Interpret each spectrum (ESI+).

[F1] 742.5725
strong (>30%): 85.1012 [C6H13+] 86.0965 [C5H12N+] 146.9817 184.0733 [C5H15NO4P+] 537.5237 [C35H69O3+] 683.4984 [C39H72O7P+] 684.5017 742.5720 [C42H81NO7P+ precursor]
medium (5-30%): 538.5271 559.5067 [C37H67O3+] 560.5089 685.5052
weak (<5%): 95.0856 [C7H11+] 99.1168 [C7H15+]
Annotation: Ion formula probably C42H81NO7P+. Class: Glycerophospholipids. (p = 0.77). Retention 7.7 min.

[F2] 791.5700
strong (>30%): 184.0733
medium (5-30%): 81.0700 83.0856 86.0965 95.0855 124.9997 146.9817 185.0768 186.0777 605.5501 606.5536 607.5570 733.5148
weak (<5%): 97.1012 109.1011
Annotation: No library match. Formula: undetermined. Small ions: 95.0855 C7H11+, 86.0965 C5H12N+, 83.0856 C6H11+, 81.0700 C6H9+. Retention 7.8 min.

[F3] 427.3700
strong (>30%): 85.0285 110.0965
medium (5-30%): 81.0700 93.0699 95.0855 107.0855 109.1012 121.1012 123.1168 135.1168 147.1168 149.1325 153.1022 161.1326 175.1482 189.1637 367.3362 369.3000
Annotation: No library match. Formula: undetermined. Small ions: 161.1326 C12H17+, 149.1325 C11H17+, 147.1168 C11H15+, 135.1168 C10H15+, 123.1168 C9H15+, 121.1012 C9H13+, 110.0965 C7H12N+, 109.1012 C8H13+, 107.0855 C8H11+, 95.0855 C7H11+, 93.0699 C7H9+, 85.0285 C4H5O2+, 81.0700 C6H9+. Retention 7.8 min.

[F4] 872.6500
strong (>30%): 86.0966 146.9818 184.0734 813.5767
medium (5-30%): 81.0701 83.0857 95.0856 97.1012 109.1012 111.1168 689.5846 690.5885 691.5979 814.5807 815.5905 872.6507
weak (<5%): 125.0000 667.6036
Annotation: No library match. Formula: undetermined. Neutral losses: C3H9N to 813.5767. Small ions: 111.1168 C8H15+, 109.1012 C8H13+, 97.1012 C7H13+, 95.0856 C7H11+, 86.0966 C5H12N+, 83.0857 C6H11+, 81.0701 C6H9+. Retention 7.8 min.

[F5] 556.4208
strong (>30%): 87.0806 [C5H11O+] 115.0754 [C6H11O2+] 169.0860 [C9H13O3+] 297.1692 [C16H25O5+] 556.4210 [C31H58NO7+ precursor]
medium (5-30%): 139.0752 [C8H11O2+] 151.0755 [C9H11O2+] 155.1067 [C9H15O2+] 181.0860 [C10H13O3+] 183.1018 [C10H15O3+] 197.0808 [C10H13O4+] 213.1125 [C11H17O4+] 241.1072 [C12H17O5+] 256.2635 [C16H34NO+] 298.1725 304.2841 [C17H38NO3+]
weak (<5%): 153.0912 [C9H13O2+] 541.3732
Annotation: Ion formula probably C31H58NO7+. (p = 0.64). Retention 7.8 min.

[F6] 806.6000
strong (>30%): 81.0700 [C6H9+] 95.0855 [C7H11+] 146.9818 184.0733 [C5H15NO4P+] 361.2738 [C23H37O3+] 446.3396 [C24H49NO4P+]
medium (5-30%): 79.0544 [C6H7+] 83.0856 [C6H11+] 86.0965 [C5H12N+] 91.0543 [C7H7+] 93.0699 [C7H9+] 105.0699 [C8H9+] 109.1012 [C8H13+] 119.0856 [C9H11+] 121.1011 [C9H13+] 362.2773 447.3439 624.5687
Annotation: Ion formula probably C47H85NO7P+. Class: Glycerophospholipids. (p = 0.89). Retention 7.9 min.

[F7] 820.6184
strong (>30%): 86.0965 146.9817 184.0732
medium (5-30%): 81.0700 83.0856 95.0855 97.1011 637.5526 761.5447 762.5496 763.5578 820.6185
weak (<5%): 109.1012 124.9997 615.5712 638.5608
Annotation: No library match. Formula: undetermined. Neutral losses: C3H9N to 761.5447. Small ions: 97.1011 C7H13+, 95.0855 C7H11+, 86.0965 C5H12N+, 83.0856 C6H11+, 81.0700 C6H9+. Retention 8.0 min.

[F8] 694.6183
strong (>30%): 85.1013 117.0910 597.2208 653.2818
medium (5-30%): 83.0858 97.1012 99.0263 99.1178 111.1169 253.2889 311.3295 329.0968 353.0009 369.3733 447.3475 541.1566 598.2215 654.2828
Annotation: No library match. Formula: undetermined. Small ions: 111.1169 C8H15+, 99.1178 C7H15+, 97.1012 C7H13+, 85.1013 C6H13+, 83.0858 C6H11+. Retention 8.0 min.

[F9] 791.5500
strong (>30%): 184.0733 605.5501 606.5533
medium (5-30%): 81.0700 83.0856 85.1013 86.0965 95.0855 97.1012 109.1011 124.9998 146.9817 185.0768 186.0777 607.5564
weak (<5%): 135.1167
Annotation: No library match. Formula: undetermined. Small ions: 109.1011 C8H13+, 97.1012 C7H13+, 95.0855 C7H11+, 86.0965 C5H12N+, 85.1013 C6H13+, 83.0856 C6H11+, 81.0700 C6H9+. Retention 8.1 min.

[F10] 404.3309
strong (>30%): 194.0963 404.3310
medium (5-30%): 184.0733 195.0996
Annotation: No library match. Ranked ion formulas (unconfirmed): C29H42N+ (score 0.38, explains 65%). Retention 8.2 min.

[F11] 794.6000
strong (>30%): 86.0965 [C5H12N+] 146.9817 [C2H5NaO4P+] 184.0732 735.5295 [C41H77NaO7P+] 736.5327 794.6028 [C44H86NNaO7P+ precursor]
medium (5-30%): 81.0700 [C6H9+] 83.0856 [C6H11+] 85.1012 [C6H13+] 95.0855 [C7H11+] 97.1012 [C7H13+] 109.1011 [C8H13+] 111.1168 [C8H15+] 589.5552 590.5590 611.5368 612.5406 737.5413 [C41H79NaO7P+]
Annotation: Ion formula probably C44H86NNaO7P+. Class: Glycerophospholipids. A better scan would help confirm this. (p = 0.87). Retention 8.2 min.

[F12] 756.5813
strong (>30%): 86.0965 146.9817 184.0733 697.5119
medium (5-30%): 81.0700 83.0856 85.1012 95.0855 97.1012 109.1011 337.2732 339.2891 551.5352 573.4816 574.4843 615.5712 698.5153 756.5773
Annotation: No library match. Formula: undetermined. Small ions: 109.1011 C8H13+, 97.1012 C7H13+, 95.0855 C7H11+, 86.0965 C5H12N+, 85.1012 C6H13+, 83.0856 C6H11+, 81.0700 C6H9+. Retention 8.3 min.

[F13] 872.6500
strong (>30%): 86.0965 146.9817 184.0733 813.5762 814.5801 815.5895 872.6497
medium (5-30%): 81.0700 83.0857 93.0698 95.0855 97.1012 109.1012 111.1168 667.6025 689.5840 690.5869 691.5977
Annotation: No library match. Formula: undetermined. Neutral losses: C3H9N to 813.5762. Small ions: 111.1168 C8H15+, 109.1012 C8H13+, 97.1012 C7H13+, 95.0855 C7H11+, 93.0698 C7H9+, 86.0965 C5H12N+, 83.0857 C6H11+, 81.0700 C6H9+. Retention 8.3 min.

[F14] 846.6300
strong (>30%): 86.0965 [C5H12N+] 146.9817 [C2H5NaO4P+] 184.0733
medium (5-30%): 81.0700 [C6H9+] 83.0856 [C6H11+] 95.0855 [C7H11+] 97.1011 [C7H13+] 109.1012 [C8H13+] 124.9997 663.5671 787.5609 [C45H81NaO7P+] 788.5641 [C45H82NaO7P+•] 789.5724 [C45H83NaO7P+] 846.6356 [C48H90NNaO7P+ precursor]
weak (<5%): 85.1013 [C6H13+] 641.5864 664.5719
Annotation: Ion formula probably C48H90NNaO7P+. Class: Glycerophospholipids. (p = 0.77). Retention 8.3 min.

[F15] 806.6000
strong (>30%): 81.0700 [C6H9+] 93.0699 [C7H9+] 95.0855 [C7H11+] 184.0733 [C5H15NO4P+] 361.2740 [C23H37O3+] 446.3392 [C24H49NO4P+]
medium (5-30%): 79.0543 [C6H7+] 91.0544 [C7H7+] 105.0699 [C8H9+] 107.0856 [C8H11+] 109.1013 [C8H13+] 119.0856 [C9H11+] 121.1011 [C9H13+] 133.1010 [C10H13+] 203.1793 [C15H23+] 362.2776 389.3044 [C25H41O3+] 447.3428
Annotation: Ion formula probably C47H85NO7P+. Class: Glycerophospholipids. (p = 0.89). Retention 8.5 min.

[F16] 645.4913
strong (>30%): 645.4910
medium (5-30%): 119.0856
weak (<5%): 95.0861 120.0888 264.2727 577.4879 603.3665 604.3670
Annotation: Ion formula C34H70NaO9+; adduct and structure open. Another ion of the same compound would help confirm this. Retention 8.6 min.

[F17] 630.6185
strong (>30%): 612.6075 [C42H78NO+] 613.6110 630.6186 [C42H80NO2+ precursor]
medium (5-30%): 79.0544 [C6H7+] 81.0700 [C6H9+] 83.0856 [C6H11+] 93.0700 [C7H9+] 95.0855 [C7H11+] 97.1012 [C7H13+] 107.0856 [C8H11+] 109.1012 [C8H13+] 121.1012 [C9H13+] 135.1168 [C10H15+] 264.2683 [C18H34N+] 265.2724 390.3733 [C26H48NO+] 391.3761 614.6157
Annotation: Ion formula probably C42H80NO2+. (p = 0.80). Retention 8.6 min.

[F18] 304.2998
strong (>30%): 304.2995 [C21H38N+ precursor]
medium (5-30%): 80.0497 [C5H6N+] 123.0441
weak (<5%): 79.0545 [C6H7+] 81.0537 85.1013 [C6H13+] 91.0544 [C7H7+] 212.2407
Annotation: [M]+ of C21H38N; a weak lead is Cetylpyridinium, CCCCCCCCCCCCCCCC[n+]1ccccc1 or something close to it. (p = 0.57). Retention 8.6 min.
Possible structures (probability): Cetylpyridinium, CCCCCCCCCCCCCCCC[n+]1ccccc1 as [M]+, p=57%; CCCCCCCCCCCCCNCCc1ccccc1 as [M+H]+, p=10%; CCCCCCCCCCCCNC(C)Cc1ccccc1 as [M+H]+, p=8%; something else, p=25%

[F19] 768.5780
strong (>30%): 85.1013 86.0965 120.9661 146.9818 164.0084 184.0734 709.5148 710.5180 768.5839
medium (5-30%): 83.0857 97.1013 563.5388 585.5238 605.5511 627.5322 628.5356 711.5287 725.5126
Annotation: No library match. Formula: undetermined. Small ions: 97.1013 C7H13+, 86.0965 C5H12N+, 85.1013 C6H13+, 83.0857 C6H11+. Retention 8.6 min.

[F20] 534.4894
strong (>30%): 280.2630 [C18H34NO+]
medium (5-30%): 81.0700 [C6H9+] 83.0856 [C6H11+] 93.0700 [C7H9+] 95.0855 [C7H11+] 97.1023 [C7H13+] 109.1012 [C8H13+] 121.1026 135.1167 [C10H15+] 262.2526 [C18H32N+] 263.2408 281.2670 282.2789 [C18H36NO+] 296.2580 [C18H34NO2+] 298.2734 [C18H36NO2+] 299.0615 299.2766 516.4765 [C34H62NO2+]
Annotation: Ion formula C34H64NO3+; adduct and structure open. (p = 0.97). Retention 8.6 min.

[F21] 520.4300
strong (>30%): 520.4337 [C30H59NNaO4+ precursor]
medium (5-30%): 267.1565 [C13H24NaO4+] 280.2634 [C18H34NO+] 322.1986 [C16H29NNaO4+]
weak (<5%): 81.0701 [C6H9+] 83.0855 [C6H11+] 85.1012 [C6H13+] 95.0856 [C7H11+] 109.1012 [C8H13+] 121.1026 147.1165 [C11H15+] 210.1885 254.2520 255.2433 262.2527 [C18H32N+] 263.2368 [C18H31O+] 294.2780 298.2731 [C18H36NO2+]
Annotation: Ion formula probably C30H59NNaO4+. Another ion of the same compound would help confirm this. (p = 0.58). Retention 8.6 min.

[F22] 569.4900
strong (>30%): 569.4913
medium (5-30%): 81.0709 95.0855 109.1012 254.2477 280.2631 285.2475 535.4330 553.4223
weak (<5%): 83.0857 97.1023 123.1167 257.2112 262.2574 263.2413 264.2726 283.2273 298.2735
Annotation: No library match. Ranked ion formulas (unconfirmed): C33H65N2O5+ (score 0.29, explains 66%). Small ions: 123.1167 C9H15+, 109.1012 C8H13+, 97.1023 C7H13+, 95.0855 C7H11+, 83.0857 C6H11+, 81.0709 C6H9+. Retention 8.7 min.

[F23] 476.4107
strong (>30%): 81.0700 [C6H9+] 91.0542 [C7H7+] 93.0699 [C7H9+] 95.0855 [C7H11+] 107.0855 [C8H11+] 109.1012 [C8H13+] 121.1012 [C9H13+] 135.1166 [C10H15+] 269.2472 [C17H33O2+]
medium (5-30%): 83.0857 [C6H11+] 105.0698 [C8H9+] 119.0854 [C9H11+] 123.1168 [C9H15+] 133.1011 [C10H13+] 147.1169 [C11H15+] 149.1326 [C11H17+] 161.1326 [C12H17+] 447.3465
Annotation: Likely formula C30H50O3 ([M+NH4]+, ion C30H54NO3+). (p = 0.87). Retention 8.7 min.

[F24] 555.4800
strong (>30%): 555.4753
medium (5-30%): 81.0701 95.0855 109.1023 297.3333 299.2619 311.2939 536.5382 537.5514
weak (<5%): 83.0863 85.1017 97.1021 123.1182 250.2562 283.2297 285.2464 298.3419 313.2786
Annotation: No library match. Formula: undetermined. Small ions: 109.1023 C8H13+, 97.1021 C7H13+, 95.0855 C7H11+, 85.1017 C6H13+, 83.0863 C6H11+, 81.0701 C6H9+. Retention 8.7 min.

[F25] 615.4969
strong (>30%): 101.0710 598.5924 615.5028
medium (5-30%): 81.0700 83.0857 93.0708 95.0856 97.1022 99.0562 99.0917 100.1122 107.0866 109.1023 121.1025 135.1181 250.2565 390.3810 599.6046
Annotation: Ion formula probably C39H67O5+. A better scan would help confirm this. Retention 8.7 min.

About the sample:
The study covers: Homo sapiens, Propionibacterium acnes
Acquired on: Q Exactive
Preparation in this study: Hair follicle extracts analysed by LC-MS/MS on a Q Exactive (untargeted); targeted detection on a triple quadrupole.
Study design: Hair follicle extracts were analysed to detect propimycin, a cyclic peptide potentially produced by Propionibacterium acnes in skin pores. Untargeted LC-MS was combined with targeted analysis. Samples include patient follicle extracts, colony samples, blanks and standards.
Study: hair follicles propimycin detection
